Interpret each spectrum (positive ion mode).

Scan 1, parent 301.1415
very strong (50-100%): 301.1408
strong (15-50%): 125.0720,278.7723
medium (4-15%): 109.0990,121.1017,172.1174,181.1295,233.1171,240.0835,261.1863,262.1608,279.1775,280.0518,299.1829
The ion is C16H22NaO4+. Another ion of the same compound would help confirm this. tR 6.4 min.

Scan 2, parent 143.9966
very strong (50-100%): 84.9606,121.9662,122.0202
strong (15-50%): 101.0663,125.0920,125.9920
Likely inorganic or metal-containing ion. A better scan would help confirm this. (p = 0.70). tR 6.5 min.

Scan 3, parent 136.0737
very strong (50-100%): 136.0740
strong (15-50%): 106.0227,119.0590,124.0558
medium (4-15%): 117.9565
Tentative composition C6H11NNaO+. A better scan would help confirm this. tR 6.5 min.

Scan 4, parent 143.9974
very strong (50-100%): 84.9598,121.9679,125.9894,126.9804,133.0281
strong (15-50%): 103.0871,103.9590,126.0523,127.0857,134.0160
Likely inorganic or metal-containing ion. A better scan would help confirm this. (p = 0.55). tR 6.5 min.

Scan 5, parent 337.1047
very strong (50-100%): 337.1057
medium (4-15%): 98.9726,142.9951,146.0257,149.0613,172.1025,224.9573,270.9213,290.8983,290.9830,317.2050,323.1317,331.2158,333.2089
Tentative composition C18H18NaO5+. Another ion of the same compound would help confirm this. tR 6.6 min.

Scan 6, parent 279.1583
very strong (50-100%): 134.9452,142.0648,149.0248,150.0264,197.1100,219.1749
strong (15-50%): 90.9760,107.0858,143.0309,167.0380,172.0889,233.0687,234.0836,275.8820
Tentative composition C16H23O4+. A better scan would help confirm this. Some main peaks are unassigned, so the spectrum may be mixed. tR 6.6 min.

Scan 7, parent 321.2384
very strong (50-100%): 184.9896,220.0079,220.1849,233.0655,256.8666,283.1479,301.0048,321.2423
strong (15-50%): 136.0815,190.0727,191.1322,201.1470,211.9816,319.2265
Tentative composition C18H34NaO3+. Another ion of the same compound would help confirm this. Some main peaks are unassigned, so the spectrum may be mixed. tR 6.7 min.

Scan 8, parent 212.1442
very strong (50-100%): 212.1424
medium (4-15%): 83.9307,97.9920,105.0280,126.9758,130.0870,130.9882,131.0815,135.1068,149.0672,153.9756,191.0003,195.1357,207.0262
Tentative composition C15H18N+. A better scan would help confirm this. tR 6.7 min.

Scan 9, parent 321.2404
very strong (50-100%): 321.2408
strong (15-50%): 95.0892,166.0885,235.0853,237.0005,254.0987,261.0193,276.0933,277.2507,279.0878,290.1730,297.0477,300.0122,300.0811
The ion is C18H34NaO3+. Another ion of the same compound would help confirm this. Some main peaks are unassigned, so the spectrum may be mixed. tR 6.8 min.

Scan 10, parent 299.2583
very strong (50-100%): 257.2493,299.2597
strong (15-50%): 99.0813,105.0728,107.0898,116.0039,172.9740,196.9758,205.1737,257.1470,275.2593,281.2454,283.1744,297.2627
The ion is C18H35O3+. Some main peaks are unassigned, so the spectrum may be mixed. tR 6.8 min.

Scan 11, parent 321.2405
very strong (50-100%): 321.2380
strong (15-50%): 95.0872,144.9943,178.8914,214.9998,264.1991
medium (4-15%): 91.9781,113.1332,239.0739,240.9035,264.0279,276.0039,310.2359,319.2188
The ion is C18H34NaO3+. Another ion of the same compound would help confirm this. Some main peaks are unassigned, so the spectrum may be mixed. tR 6.8 min.

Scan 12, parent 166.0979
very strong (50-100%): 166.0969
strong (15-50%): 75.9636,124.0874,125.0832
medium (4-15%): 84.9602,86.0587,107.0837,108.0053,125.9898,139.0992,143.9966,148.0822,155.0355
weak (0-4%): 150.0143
Tentative composition C8H12N3O+. A better scan would help confirm this. tR 6.8 min.

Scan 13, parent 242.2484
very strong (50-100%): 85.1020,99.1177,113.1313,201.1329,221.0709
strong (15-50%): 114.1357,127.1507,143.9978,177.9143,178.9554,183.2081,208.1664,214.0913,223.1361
Tentative composition C15H32NO+. Some main peaks are unassigned, so the spectrum may be mixed. tR 6.8 min.

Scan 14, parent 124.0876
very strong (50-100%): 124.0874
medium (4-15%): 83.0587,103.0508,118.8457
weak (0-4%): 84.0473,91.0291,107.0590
Tentative composition C6H10N3+. This spectrum alone may not be enough to confirm it. tR 6.8 min.

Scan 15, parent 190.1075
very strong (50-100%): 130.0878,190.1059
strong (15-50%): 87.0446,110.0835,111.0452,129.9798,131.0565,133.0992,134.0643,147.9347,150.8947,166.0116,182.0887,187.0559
Tentative composition C8H16NO4+. tR 6.9 min.

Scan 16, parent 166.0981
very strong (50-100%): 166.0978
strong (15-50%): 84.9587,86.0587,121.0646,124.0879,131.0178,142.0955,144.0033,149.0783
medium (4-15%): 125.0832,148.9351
Tentative composition C8H12N3O+. A better scan would help confirm this. tR 6.9 min.

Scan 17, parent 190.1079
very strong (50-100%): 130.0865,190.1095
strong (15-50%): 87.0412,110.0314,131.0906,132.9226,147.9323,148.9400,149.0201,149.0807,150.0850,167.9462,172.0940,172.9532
Tentative composition C8H16NO4+. tR 6.9 min.

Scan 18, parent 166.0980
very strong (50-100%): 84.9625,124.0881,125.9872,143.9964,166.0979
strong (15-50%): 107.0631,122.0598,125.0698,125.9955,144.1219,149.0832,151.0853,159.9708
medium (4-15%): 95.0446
Tentative composition C8H12N3O+. A better scan would help confirm this. tR 6.9 min.

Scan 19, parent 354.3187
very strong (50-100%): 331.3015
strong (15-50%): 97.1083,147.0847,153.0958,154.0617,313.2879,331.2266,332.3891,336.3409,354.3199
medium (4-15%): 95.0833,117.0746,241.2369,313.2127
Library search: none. No confident formula. tR 6.9 min.

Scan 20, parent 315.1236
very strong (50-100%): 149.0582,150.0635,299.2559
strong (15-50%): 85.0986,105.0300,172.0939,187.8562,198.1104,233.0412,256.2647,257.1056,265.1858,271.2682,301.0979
Tentative composition C18H19O5+. A better scan would help confirm this. Some main peaks are unassigned, so the spectrum may be mixed. tR 6.9 min.

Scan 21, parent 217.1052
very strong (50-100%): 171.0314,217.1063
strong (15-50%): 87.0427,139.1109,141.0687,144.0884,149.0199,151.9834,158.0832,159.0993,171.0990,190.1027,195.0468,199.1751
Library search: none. No confident formula. Precursor loses CH2O2 to 171.0990. Low-mass fragments fit 87.0427 C4H7O2+. tR 6.9 min.

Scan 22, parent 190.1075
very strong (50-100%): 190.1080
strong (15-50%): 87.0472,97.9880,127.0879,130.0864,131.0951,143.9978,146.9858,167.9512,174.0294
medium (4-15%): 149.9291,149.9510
Tentative composition C8H16NO4+. tR 7.0 min.

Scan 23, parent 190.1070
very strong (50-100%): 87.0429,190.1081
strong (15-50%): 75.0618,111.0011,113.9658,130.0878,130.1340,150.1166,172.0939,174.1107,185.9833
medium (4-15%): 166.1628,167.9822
Tentative composition C8H16NO4+. A better scan would help confirm this. tR 7.0 min.

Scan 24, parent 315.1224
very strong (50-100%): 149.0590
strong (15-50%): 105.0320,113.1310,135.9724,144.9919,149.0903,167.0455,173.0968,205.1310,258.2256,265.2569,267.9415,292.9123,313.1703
Tentative composition C18H19O5+. A better scan would help confirm this. Some main peaks are unassigned, so the spectrum may be mixed. tR 7.1 min.

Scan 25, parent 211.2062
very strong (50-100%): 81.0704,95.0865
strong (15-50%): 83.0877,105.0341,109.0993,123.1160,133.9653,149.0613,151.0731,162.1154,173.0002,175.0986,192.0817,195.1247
The ion is C14H27O+. A better scan would help confirm this. Some main peaks are unassigned, so the spectrum may be mixed. tR 7.1 min.

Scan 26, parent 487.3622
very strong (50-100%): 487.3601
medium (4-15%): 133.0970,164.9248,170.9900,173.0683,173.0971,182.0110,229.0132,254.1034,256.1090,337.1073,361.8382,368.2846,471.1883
Tentative composition C25H52NaO7+. Another ion of the same compound would help confirm this. tR 7.1 min.

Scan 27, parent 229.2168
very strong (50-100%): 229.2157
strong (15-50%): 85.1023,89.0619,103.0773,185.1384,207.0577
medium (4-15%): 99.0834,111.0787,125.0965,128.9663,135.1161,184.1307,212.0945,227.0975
Tentative composition C14H29O2+. Some main peaks are unassigned, so the spectrum may be mixed. tR 7.1 min.

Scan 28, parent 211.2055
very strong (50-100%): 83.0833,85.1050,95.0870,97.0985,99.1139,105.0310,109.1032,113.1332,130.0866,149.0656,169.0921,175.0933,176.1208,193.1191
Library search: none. No confident formula. Low-mass fragments fit 113.1332 C8H17+, 95.0870 C7H11+. tR 7.1 min.

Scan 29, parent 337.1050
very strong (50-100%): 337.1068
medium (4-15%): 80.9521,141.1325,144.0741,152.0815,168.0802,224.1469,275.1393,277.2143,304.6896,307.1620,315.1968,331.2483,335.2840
Tentative composition C18H18NaO5+. Another ion of the same compound would help confirm this. tR 7.2 min.

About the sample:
Sample origin: Homo sapiens
MS platform: maXis (Bruker Daltonics maXis series)
Preparation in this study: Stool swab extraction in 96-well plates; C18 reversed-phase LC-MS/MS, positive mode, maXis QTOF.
Sample metadata: material: human stool
Study: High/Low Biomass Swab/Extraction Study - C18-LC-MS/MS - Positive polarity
